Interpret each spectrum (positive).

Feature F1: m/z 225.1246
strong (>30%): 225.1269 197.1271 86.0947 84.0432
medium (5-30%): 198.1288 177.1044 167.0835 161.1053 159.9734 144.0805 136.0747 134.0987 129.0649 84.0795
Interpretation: Formula candidates: C11H17N2O3+ (65% of fragment height). If right, neutral C11H16N2O3, [M+H]+. Under C11H17N2O3+: peaks explained: 197.1271 C10H17N2O2+, 161.1053 C10H13N2+, 144.0805 C10H10N+, 136.0747 C8H10NO+, 129.0649 C5H9N2O2+, 86.0947 C5H12N+, 84.0795 C5H10N+, 84.0432 C4H6NO+. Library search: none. tR 1.1 min.

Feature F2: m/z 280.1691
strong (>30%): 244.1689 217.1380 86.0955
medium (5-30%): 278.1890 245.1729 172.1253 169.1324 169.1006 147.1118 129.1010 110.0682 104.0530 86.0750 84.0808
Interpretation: By mass alone: 86.0955 C5H12N+, 84.0808 C5H10N+. No confident formula. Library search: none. tR 1.1 min.

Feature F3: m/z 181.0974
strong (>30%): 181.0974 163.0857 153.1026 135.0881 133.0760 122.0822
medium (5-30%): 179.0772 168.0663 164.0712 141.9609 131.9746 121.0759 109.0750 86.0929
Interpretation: Composition C9H13N2O2+; not identified further. tR 1.1 min.

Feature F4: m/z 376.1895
strong (>30%): 261.1248 233.1294
medium (5-30%): 376.1910 279.1362 262.1320 [C17H16N3+] 234.1315 136.0754 [C8H10NO+] 129.1027 [C6H13N2O+] 116.0696 [C5H10NO2+] 86.0958 [C5H12N+]
weak (<5%): 270.1849 262.1082 205.1174 171.1151
Interpretation: [M+H]+ of C19H25N3O5; probably Pro-Tyr-Pro, O=C(NC(Cc1ccc(O)cc1)C(=O)N1CCCC1C(=O)O)C1CCCN1 or a near isomer. tR 1.2 min.
Structure candidates for C19H25N3O5 [M+H]+, most likely first: Pro-Tyr-Pro, O=C(NC(Cc1ccc(O)cc1)C(=O)N1CCCC1C(=O)O)C1CCCN1 73% | other 27%

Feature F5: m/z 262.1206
strong (>30%): 245.0934 [C13H13N2O3+ (loss of NH3)]
medium (5-30%): 246.0970 244.1654 203.0833 197.1293 188.0724 175.0878 [C10H11N2O+ (loss of C3H5NO2)] 171.1115 157.1336 157.0790 146.0597 [C9H8NO+] 132.0800 [C9H10N+] 91.0525 [C7H7+] 86.0958 [C5H12N+]
Interpretation: Ion C13H16N3O3+, likely [M+H]+ of C13H15N3O3; structure open. tR 1.2 min.
Structure candidates for C13H15N3O3 [M+H]+, most likely first: 2-[(2S,5S)-5-benzyl-3,6-dioxopiperazin-2-yl]acetamide, NC(=O)CC1NC(=O)C(Cc2ccccc2)NC1=O (in silico) 21% | other 79%

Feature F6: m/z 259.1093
strong (>30%): 231.1138 [C13H15N2O2+ (loss of CO)] 120.0798 [C8H10N+] 84.0442 [C4H6NO+]
medium (5-30%): 259.1120 245.0932 [C13H13N2O3+ (loss of CH2)] 203.0844 169.1308 158.0632 136.0775 130.0647 [C9H8N+] 129.1029 125.0629 91.0533 [C7H7+] 86.0950
Interpretation: Ion formula probably C14H15N2O3+. tR 1.2 min.

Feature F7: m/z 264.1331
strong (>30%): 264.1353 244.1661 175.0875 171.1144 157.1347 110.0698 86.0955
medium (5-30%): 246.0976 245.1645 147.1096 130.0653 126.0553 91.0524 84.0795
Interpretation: Ion formula probably C13H18N3O3+. This ion alone may not settle the call. tR 1.2 min.

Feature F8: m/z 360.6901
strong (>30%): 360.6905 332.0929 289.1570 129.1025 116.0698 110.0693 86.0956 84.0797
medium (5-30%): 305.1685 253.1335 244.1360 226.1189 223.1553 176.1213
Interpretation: By mass alone: 116.0698 C5H10NO2+, 86.0956 C5H12N+, 84.0797 C5H10N+. No confident formula. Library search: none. tR 1.2 min.

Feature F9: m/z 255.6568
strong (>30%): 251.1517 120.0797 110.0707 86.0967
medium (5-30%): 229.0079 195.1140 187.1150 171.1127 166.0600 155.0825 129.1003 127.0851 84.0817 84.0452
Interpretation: No confident formula. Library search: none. tR 1.2 min.

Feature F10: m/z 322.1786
strong (>30%): 223.1094 219.1498 [C13H19N2O+] 120.0803 [C8H10N+]
medium (5-30%): 247.1477 224.1113 220.1564 121.0831
weak (<5%): 322.1815 248.1516 86.0942
Interpretation: [M+H]+ of C16H23N3O4; probably Val-Phe-Gly, CC(C)C(N)C(=O)NC(Cc1ccccc1)C(=O)NCC(=O)O or a near isomer. Class: Polypeptides. tR 1.2 min.
Structure candidates for C16H23N3O4 [M+H]+, most likely first: Val-Phe-Gly, CC(C)C(N)C(=O)NC(Cc1ccccc1)C(=O)NCC(=O)O 79% | other 21%

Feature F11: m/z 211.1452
strong (>30%): 211.1453 [precursor]
medium (5-30%): 194.1172 [C11H16NO2+ (loss of NH3)] 187.0632 183.1469 [C10H19N2O+ (loss of CO)] 167.0779 154.0721 138.1283 [C9H16N+ (loss of C2H3NO2)] 98.0588 [C5H8NO+] 86.0953 [C5H12N+]
weak (<5%): 191.1209 189.0606 162.0043 143.9965 86.0775
Interpretation: Ion formula probably C11H19N2O2+. Class: Carboxylic acids and derivatives. tR 1.2 min.
Structure candidates for C11H18N2O2 [M+H]+, most likely first: Cyclo(proline-leucine), CC(C)CC1NC(=O)C2CCCN2C1=O 35% | other 65%

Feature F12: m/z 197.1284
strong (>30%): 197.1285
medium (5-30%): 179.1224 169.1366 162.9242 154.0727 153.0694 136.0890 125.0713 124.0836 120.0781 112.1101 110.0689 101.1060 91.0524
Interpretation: Ion formula probably C10H17N2O2+. This scan alone may not settle the call. tR 1.2 min.

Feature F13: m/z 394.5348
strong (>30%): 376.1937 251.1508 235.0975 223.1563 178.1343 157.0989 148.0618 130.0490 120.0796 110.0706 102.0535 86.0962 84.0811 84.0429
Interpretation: By mass alone: 102.0535 C4H8NO2+, 86.0962 C5H12N+, 84.0811 C5H10N+. No confident formula. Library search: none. tR 1.3 min.

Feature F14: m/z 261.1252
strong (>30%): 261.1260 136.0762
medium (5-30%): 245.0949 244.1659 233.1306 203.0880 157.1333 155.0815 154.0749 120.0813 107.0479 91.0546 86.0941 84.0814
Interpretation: Precursor loses CO to 233.1306. By mass alone: 120.0813 C8H10N+, 91.0546 C7H7+, 84.0814 C5H10N+. Formula candidates: C11H21N2O3S+ (72% of fragment height). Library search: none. tR 1.3 min.

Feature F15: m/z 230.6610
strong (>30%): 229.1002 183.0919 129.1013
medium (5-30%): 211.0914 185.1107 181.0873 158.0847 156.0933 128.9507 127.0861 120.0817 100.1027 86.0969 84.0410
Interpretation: No confident formula. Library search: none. tR 1.3 min.

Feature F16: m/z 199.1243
strong (>30%): 199.1250 105.0684 [C8H9+ (loss of C5H6N2)]
medium (5-30%): 107.0510 86.0960 79.0531 [C6H7+]
weak (<5%): 190.1218 173.1302 164.0473 155.0768 155.0380 128.9861 106.0709 105.0405 87.1006
Interpretation: Composition C13H15N2+; not identified further. This scan alone may not settle the call. tR 1.4 min.
Structure candidates, most likely first: 1-[(3-methylphenyl)methyl]pyridin-1-ium-2-amine, Cc1cccc(C[n+]2ccccc2N)c1 as [M]+ 40% | 1-[(3-methylphenyl)methyl]pyridin-4-imine, Cc1cccc(Cn2ccc(=N)cc2)c1 as [M+H]+ 11% | 1-[(2-methylphenyl)methyl]pyridin-4-imine, Cc1ccccc1Cn1ccc(=N)cc1 as [M+H]+ 7% | other 42%

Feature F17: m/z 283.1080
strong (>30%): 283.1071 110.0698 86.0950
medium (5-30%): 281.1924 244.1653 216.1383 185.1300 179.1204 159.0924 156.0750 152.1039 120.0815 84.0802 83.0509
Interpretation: Ion formula probably C14H16N2NaO3+. This ion alone may not settle the call. tR 1.4 min.

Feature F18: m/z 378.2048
strong (>30%): 235.1445 [C13H19N2O2+] 136.0745 [C8H10NO+] 116.0703 [C5H10NO2+]
medium (5-30%): 279.1373 263.1415 261.1277 236.1532 137.0784 119.0488 [C8H7O+] 86.0950 [C5H12N+]
weak (<5%): 235.0947 [C13H15O4+] 173.0896 120.0792 [C8H10N+] 117.0720
Interpretation: [M+H]+ of C19H27N3O5; a weak lead is Tyr-Val-Pro, CC(C)C(NC(=O)C(N)Cc1ccc(O)cc1)C(=O)N1CCCC1C(=O)O or something close to it. Class: Carboxylic acids and derivatives. tR 1.4 min.
Structure candidates for C19H27N3O5 [M+H]+, most likely first: Tyr-Val-Pro, CC(C)C(NC(=O)C(N)Cc1ccc(O)cc1)C(=O)N1CCCC1C(=O)O 70% | Val-Tyr-Pro, CC(C)C(N)C(=O)NC(Cc1ccc(O)cc1)C(=O)N1CCCC1C(=O)O 12% | other 18%

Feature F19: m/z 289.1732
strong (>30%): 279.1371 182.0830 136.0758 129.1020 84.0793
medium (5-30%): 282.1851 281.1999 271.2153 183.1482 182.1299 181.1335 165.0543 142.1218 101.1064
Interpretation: By mass alone: 101.1064 C5H13N2+, 84.0793 C5H10N+. No confident formula. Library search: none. tR 1.4 min.

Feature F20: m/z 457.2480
strong (>30%): 261.1251 197.1294 [C10H17N2O2+]
medium (5-30%): 361.1910 [C23H25N2O2+ (loss of CH8N2O3)] 360.6886 262.1286 198.1333 155.0826 [C7H11N2O2+] 136.0754 [C8H10NO+] 107.0482 [C7H7O+]
weak (<5%): 361.6886 233.1290 169.1341 154.0742 129.1026
Interpretation: [M+H]+ of C24H32N4O5; a weak lead is Mabetailiamide, CC(C)C1NC(=O)C2CCCN2C(=O)C(Cc2ccc(O)cc2)NC(=O)C2CCCN2C1=O or something close to it. Class: Carboxylic acids and derivatives. tR 1.5 min.
Structure candidates for C24H32N4O5 [M+H]+, most likely first: Mabetailiamide, CC(C)C1NC(=O)C2CCCN2C(=O)C(Cc2ccc(O)cc2)NC(=O)C2CCCN2C1=O 59% | other 41%

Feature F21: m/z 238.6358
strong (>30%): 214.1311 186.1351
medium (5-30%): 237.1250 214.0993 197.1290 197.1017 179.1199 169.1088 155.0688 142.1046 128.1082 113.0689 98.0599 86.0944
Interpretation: No confident formula. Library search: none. tR 1.5 min.

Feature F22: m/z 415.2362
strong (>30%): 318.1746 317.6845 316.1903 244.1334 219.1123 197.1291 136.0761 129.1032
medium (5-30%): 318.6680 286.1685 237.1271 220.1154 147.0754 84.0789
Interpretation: By mass alone: 129.1032 C6H13N2O+, 84.0789 C5H10N+. No confident formula. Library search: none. tR 1.6 min.

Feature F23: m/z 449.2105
strong (>30%): 318.6701 318.1702 [C15H28NO4S+] 317.6851 316.1348 261.1266 [C11H21N2O3S+] 247.1128 244.1307 203.1029 [C8H15N2O4+] 185.0926 [C8H13N2O3+] 173.0928 [C7H13N2O3+] 136.0750 [C8H10NO+] 104.0518 [C4H10NS+]
medium (5-30%): 286.1685 129.1017 [C6H13N2O+]
Interpretation: Ion formula probably C18H33N4O7S+. This scan alone may not settle the call. tR 1.6 min.
Structure candidates for C18H32N4O7S [M+H]+, most likely first: CSCCC(NC(=O)C(NC(=O)C(N)C(C)O)C(C)O)C(=O)N1CCCC1C(=O)O 24% | other 76%

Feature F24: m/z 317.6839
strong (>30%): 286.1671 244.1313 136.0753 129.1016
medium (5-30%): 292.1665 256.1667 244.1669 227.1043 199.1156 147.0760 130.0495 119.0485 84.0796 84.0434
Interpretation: By mass alone: 84.0796 C5H10N+. No confident formula. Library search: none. tR 1.7 min.

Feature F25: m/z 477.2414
strong (>30%): 317.1044 [C14H21O6S+] 249.0910 229.1562
medium (5-30%): 477.2424 299.0955 283.1068 [C8H19N4O5S+] 230.1585 230.1136 [C9H16N3O4+] 214.0515 168.0677 [C5H14NO3S+] 157.0987 151.0632 150.0546 [C8H8NO2+] 129.1032 [C6H13N2O+]
Interpretation: Ion C20H37N4O7S+, likely [M+H]+ of C20H36N4O7S; structure open. tR 1.7 min.

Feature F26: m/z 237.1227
strong (>30%): 144.0819 [C10H10N+ (loss of C2H7NO3)]
medium (5-30%): 237.1263 213.1006 203.1306 197.1325 183.1521 181.1108 145.0836 143.0733 120.0804 [C8H10N+] 120.0609 117.0676 110.0696 86.0905
Interpretation: Ion formula probably C12H17N2O3+. This scan alone may not settle the call. tR 1.7 min.

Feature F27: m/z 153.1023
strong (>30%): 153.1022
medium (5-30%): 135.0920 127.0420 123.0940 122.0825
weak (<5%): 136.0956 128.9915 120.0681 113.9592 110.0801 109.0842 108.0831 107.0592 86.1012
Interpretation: Composition C8H13N2O+; not identified further. This scan alone may not settle the call. tR 1.7 min.

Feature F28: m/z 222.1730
strong (>30%): 222.1715 [precursor] 163.1240 [C10H15N2+ (loss of CH5N3)]
medium (5-30%): 164.1330 121.0758 [C7H9N2+]
weak (<5%): 205.1469 192.0537 175.0028 172.0835 166.1087 148.0962 140.0901 139.0862 122.0829 118.1238
Interpretation: Ion C11H20N5+, likely [M+H]+ of C11H19N5; structure open. This scan alone may not settle the call. tR 1.7 min.

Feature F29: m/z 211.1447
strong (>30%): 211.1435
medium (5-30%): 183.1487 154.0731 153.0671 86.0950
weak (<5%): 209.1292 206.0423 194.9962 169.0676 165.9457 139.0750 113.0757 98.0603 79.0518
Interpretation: [M+H]+ of C11H18N2O2; a weak lead is Cyclo(proline-leucine), CC(C)CC1NC(=O)C2CCCN2C1=O or something close to it. tR 1.8 min.

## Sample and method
Species: Escherichia coli
Mass spectrometer: maXis 4G
Sample: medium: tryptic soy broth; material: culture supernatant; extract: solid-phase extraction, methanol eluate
Study: AMG Bloom Attack
Accession: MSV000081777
